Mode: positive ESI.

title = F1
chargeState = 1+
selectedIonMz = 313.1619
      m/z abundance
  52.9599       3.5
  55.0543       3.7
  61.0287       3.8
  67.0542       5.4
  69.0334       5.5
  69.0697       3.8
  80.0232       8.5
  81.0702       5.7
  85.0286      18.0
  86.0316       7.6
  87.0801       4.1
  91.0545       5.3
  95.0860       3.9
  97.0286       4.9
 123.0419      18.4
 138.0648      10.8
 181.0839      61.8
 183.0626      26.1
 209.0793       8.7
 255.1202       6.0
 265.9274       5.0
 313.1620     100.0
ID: Ion C14H26NaO6+, likely [M+Na]+ of C14H26O6; structure open. tR 4.2 min. CE 60.
Annotated peaks: 55.0543 C4H7+; 61.0287 C2H5O2+; 67.0542 C5H7+; 69.0334 C4H5O+; 69.0697 C5H9+; 81.0702 C6H9+; 85.0286 C4H5O2+; 87.0801 C5H11O+; 91.0545 C7H7+; 95.0860 C7H11+; 97.0286 C5H5O2+; 123.0419 C5H8NaO2+; 181.0839 C8H14NaO3+; 183.0626 C7H12NaO4+; 209.0793 C9H14NaO4+; 255.1202 C11H20NaO5+; 313.1620 C14H26NaO6+ (precursor)

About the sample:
Acquired on: Thermo Q Exactive Orbitrap
Study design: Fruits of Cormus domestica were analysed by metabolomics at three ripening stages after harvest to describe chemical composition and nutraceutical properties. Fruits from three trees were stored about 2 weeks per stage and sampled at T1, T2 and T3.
Run type: pooled QC
Method: positive mode, data-dependent top5 MS2
Sample metadata: material: Plant; chromatography: Reversed phase; ACQUITY UPLC BEH C18 (100 x 2.1mm,1.7um)
Project: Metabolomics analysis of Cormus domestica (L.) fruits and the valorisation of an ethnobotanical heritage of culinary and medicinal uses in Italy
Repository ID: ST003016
